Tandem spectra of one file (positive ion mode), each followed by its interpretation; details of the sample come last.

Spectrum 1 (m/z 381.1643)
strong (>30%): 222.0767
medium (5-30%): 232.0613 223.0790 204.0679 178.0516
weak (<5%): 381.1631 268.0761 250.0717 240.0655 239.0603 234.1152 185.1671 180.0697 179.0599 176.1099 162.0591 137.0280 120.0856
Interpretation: Likely formula C18H24N2O7 ([M+H]+, ion C18H25N2O7+). RT = 3.2 min.
Fragment ions: 234.1152: C13H16NO3+; 232.0613: C12H10NO4+; 222.0767: C11H12NO4+; 204.0679: C11H10NO3+; 178.0516: C9H8NO3+

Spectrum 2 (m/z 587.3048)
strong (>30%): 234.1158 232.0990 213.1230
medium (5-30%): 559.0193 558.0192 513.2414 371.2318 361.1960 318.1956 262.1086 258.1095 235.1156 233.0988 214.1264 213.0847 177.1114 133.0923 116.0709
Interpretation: Likely formula C30H42N4O8 ([M+H]+, ion C30H43N4O8+). Another ion of the same compound would help confirm this. RT = 4.1 min.
Fragment ions: 371.2318: C17H31N4O5+; 262.1086: C14H16NO4+; 258.1095: C10H16N3O5+; 234.1158: C16H14N2+•; 233.0988: C17H13O+; 232.0990: C13H14NO3+; 213.1230: C10H17N2O3+; 213.0847: C4H13N4O6+; 116.0709: C5H10NO2+

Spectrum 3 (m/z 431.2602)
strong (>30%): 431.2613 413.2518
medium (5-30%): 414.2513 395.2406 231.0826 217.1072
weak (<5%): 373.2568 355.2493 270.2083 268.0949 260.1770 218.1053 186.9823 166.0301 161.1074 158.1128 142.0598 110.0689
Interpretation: Likely formula C20H40O8 ([M+Na]+, ion C20H40NaO8+). A better scan would help confirm this. RT = 3.9 min.
Fragment ions: 431.2613: C20H40NaO8+ (precursor); 413.2518: C20H38NaO7+ (loss of H2O); 373.2568: C18H38NaO6+ (loss of C2H2O2)

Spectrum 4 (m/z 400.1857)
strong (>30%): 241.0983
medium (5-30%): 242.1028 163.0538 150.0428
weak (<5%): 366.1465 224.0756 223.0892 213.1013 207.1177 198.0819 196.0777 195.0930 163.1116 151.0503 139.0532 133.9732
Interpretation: Likely formula C21H25N3O5 ([M+H]+, ion C21H26N3O5+). RT = 4.2 min.
Fragment ions: 241.0983: C14H13N2O2+; 223.0892: C14H11N2O+

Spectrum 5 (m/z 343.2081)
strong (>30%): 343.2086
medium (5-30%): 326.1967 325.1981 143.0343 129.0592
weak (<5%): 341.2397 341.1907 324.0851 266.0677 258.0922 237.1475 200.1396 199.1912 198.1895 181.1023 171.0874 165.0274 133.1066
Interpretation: Precursor loses H2O to 325.1981. Fragments with one fitting formula: 171.0874 C6H11N4O2+. No confident formula. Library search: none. RT = 3.7 min

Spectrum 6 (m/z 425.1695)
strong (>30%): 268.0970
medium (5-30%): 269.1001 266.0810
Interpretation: Tentative composition C23H25N2O6+. RT = 4.0 min.
Fragment ions: 268.0970: C16H14NO3+; 266.0810: C16H12NO3+

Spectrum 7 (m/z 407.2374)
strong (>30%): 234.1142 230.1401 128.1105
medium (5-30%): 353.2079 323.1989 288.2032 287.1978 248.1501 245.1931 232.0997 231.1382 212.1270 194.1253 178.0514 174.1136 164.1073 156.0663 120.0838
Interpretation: Tentative composition C18H35N2O8+. Much of the strong signal is not assigned to this ion. RT = 3.3 min

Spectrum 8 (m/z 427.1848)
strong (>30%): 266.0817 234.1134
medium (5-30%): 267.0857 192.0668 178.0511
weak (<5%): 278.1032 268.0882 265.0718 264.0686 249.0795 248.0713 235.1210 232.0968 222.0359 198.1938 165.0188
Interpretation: Tentative composition C23H27N2O6+. RT = 4.0 min.
Fragment ions: 278.1032: C14H16NO5+; 266.0817: C16H12NO3+; 264.0686: C16H10NO3+; 234.1134: C13H16NO3+; 192.0668: C10H10NO3+; 178.0511: C9H8NO3+

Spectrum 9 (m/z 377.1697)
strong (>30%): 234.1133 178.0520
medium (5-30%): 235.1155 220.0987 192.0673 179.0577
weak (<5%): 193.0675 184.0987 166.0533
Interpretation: Likely formula C19H24N2O6 ([M+H]+, ion C19H25N2O6+). RT = 3.6 min.
Fragment ions: 234.1133: C13H16NO3+; 220.0987: C12H14NO3+; 192.0673: C10H10NO3+; 178.0520: C9H8NO3+
Possible structures for C19H24N2O6 [M+H]+ (probability): 0.18 CC(C)CC(C(=O)N1CCCC1C(=O)O)N1Cc2c(O)cc(O)cc2C1=O (in silico); 0.82 other

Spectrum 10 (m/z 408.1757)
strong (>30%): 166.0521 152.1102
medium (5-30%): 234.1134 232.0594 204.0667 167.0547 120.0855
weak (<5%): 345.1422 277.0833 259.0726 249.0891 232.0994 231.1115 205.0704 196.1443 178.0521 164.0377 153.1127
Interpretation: Tentative composition C19H26N3O7+. RT = 3.1 min.
Fragment ions: 234.1134: C13H16NO3+; 204.0667: C11H10NO3+; 166.0521: C8H8NO3+

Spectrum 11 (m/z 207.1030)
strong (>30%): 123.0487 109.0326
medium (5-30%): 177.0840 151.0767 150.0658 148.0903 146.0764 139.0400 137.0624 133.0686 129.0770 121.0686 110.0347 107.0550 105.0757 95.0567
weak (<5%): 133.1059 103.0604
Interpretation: Tentative composition C12H15O3+. Another ion of the same compound would help confirm this. Much of the strong signal is not assigned to this ion. RT = 4.1 min

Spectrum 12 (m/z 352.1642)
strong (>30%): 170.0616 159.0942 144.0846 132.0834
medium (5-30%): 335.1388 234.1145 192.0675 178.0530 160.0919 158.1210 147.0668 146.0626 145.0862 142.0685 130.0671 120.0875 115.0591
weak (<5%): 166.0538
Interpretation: The ion is C20H22N3O3+. A better scan would help confirm this. Much of the strong signal is not assigned to this ion. RT = 3.3 min

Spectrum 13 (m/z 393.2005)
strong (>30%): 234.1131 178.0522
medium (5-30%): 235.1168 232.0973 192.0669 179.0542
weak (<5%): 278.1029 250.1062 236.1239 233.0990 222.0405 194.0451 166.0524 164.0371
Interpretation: Tentative composition C20H29N2O6+. RT = 4.0 min.
Fragment ions: 234.1131: C13H16NO3+; 232.0973: C13H14NO3+; 192.0669: C10H10NO3+; 178.0522: C9H8NO3+

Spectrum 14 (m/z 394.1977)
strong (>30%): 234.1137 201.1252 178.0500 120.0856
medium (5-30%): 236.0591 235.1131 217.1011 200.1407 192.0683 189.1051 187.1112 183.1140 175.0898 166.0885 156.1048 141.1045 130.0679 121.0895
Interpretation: Tentatively Asp-Leu-Phe, CC(C)CC(NC(=O)C(N)CC(=O)O)C(=O)NC(Cc1ccccc1)C(=O)O or a related isomer (C19H27N3O6, [M+H]+). RT = 3.1 min.
Fragment ions: 235.1131: C17H15O+; 234.1137: C13H16NO3+; 217.1011: C17H13+; 201.1252: C9H17N2O3+; 200.1407: C9H18N3O2+; 192.0683: C13H8N2+•; 183.1140: C9H15N2O2+; 178.0500: C9H8NO3+

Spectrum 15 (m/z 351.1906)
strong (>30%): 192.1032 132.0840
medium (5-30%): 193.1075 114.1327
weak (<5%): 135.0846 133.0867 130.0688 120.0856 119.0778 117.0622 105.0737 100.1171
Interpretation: Tentative composition C18H27N2O5+. A better scan would help confirm this. RT = 3.5 min.
Fragment ions: 192.1032: C11H14NO2+

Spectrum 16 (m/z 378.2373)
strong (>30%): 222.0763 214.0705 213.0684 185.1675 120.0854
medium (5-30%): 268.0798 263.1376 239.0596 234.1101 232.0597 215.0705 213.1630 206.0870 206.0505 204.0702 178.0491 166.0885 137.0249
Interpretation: Tentative composition C20H32N3O4+. A better scan would help confirm this. Much of the strong signal is not assigned to this ion. RT = 3.2 min

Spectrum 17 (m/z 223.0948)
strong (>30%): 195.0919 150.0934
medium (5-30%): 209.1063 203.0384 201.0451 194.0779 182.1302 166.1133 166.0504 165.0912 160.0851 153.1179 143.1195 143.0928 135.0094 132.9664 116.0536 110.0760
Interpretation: Fragments with one fitting formula: 143.0928 C5H11N4O+. No confident formula. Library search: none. RT = 3.6 min

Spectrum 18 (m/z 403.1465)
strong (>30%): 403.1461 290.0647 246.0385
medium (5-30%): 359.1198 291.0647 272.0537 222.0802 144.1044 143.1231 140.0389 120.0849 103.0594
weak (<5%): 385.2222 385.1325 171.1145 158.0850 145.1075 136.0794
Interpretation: Likely formula C18H24N2O7 ([M+Na]+, ion C18H24N2NaO7+). Another ion of the same compound would help confirm this. RT = 3.2 min.
Fragment ions: 403.1461: C18H24N2NaO7+ (precursor); 290.0647: C12H13NNaO6+; 272.0537: C12H11NNaO5+; 246.0385: C10H9NNaO5+

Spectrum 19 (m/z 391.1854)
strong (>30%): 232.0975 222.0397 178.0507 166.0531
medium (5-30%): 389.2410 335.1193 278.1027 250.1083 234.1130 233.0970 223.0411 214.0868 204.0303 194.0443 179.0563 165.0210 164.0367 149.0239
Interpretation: Tentative composition C20H27N2O6+. RT = 3.9 min.
Fragment ions: 278.1027: C14H16NO5+; 250.1083: C13H16NO4+; 234.1130: C13H16NO3+; 233.0970: C17H13O+; 232.0975: C13H14NO3+; 222.0397: C10H8NO5+; 214.0868: C13H12NO2+; 204.0303: C10H6NO4+; 194.0443: C9H8NO4+; 178.0507: C9H8NO3+; 166.0531: C11H6N2+•; 149.0239: C8H5O3+

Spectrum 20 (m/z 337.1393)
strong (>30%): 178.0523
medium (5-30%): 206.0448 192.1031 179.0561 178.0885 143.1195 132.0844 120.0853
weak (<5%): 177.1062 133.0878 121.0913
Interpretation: Tentative composition C16H21N2O6+. RT = 3.1 min.
Fragment ions: 206.0448: C10H8NO4+; 192.1031: C11H14NO2+; 178.0885: C10H12NO2+; 143.1195: C7H15N2O+

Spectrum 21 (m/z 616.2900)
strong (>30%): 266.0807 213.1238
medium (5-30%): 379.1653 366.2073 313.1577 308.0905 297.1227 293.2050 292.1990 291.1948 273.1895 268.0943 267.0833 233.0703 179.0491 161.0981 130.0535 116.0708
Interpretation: Tentative composition C28H46N3O10S+. Another ion of the same compound would help confirm this. RT = 4.0 min.
Fragment ions: 273.1895: C15H29O2S+; 268.0943: C11H14N3O5+; 213.1238: C10H17N2O3+; 161.0981: C11H13O+; 116.0708: C5H10NO2+

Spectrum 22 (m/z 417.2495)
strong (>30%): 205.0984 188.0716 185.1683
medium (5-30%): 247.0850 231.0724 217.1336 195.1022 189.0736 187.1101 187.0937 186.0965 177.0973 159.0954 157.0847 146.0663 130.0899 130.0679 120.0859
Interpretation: Likely formula C22H32N4O4 ([M+H]+, ion C22H33N4O4+). RT = 3.3 min

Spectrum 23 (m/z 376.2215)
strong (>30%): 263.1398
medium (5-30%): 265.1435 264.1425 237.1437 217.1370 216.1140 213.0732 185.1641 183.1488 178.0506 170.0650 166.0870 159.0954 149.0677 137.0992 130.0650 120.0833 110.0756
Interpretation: Tentative composition C20H30N3O4+. RT = 3.3 min.
Fragment ions: 263.1398: C14H19N2O3+; 216.1140: C12H14N3O+; 183.1488: C10H19N2O+; 178.0506: C9H8NO3+; 166.0870: C9H12NO2+; 130.0650: C9H8N+
Possible structures for C20H29N3O4 [M+H]+ (probability): 0.31 Ile-Pro-Phe, CCC(C)C(N)C(=O)N1CCCC1C(=O)NC(Cc1ccccc1)C(=O)O; 0.11 Leu-Pro-Phe, CC(C)CC(N)C(=O)N1CCCC1C(=O)NC(Cc1ccccc1)C(=O)O; 0.58 other

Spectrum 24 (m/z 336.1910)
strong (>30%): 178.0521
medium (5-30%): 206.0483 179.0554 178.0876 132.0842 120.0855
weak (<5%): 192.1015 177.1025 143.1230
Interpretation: Tentative composition C17H26N3O4+. RT = 3.1 min.
Fragment ions: 192.1015: C11H14NO2+; 178.0876: C10H12NO2+; 178.0521: C9H8NO3+
Possible structures for C17H25N3O4 [M+H]+ (probability): 0.05 Gly-Phe-Leu, CC(C)CC(NC(=O)C(Cc1ccccc1)NC(=O)CN)C(=O)O; 0.05 Leu-Gly-Phe, CC(C)CC(N)C(=O)NCC(=O)NC(Cc1ccccc1)C(=O)O; 0.90 other

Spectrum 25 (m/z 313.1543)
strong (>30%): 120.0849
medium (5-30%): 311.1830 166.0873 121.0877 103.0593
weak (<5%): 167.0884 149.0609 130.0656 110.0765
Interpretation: The ion is C18H21N2O3+. Much of the strong signal is not assigned to this ion. RT = 3.1 min

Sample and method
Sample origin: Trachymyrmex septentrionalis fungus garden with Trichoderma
Mass spectrometer: impact
This injection: extract: dichloromethane-methanol 2:1; material: fungus garden; treatment: Trichoderma sp. JKS1884
Project: Trachymyrmex septentrionalis fungus garden colonized with Trichoderma sp JKS1879 JKS1921 and JKS1884
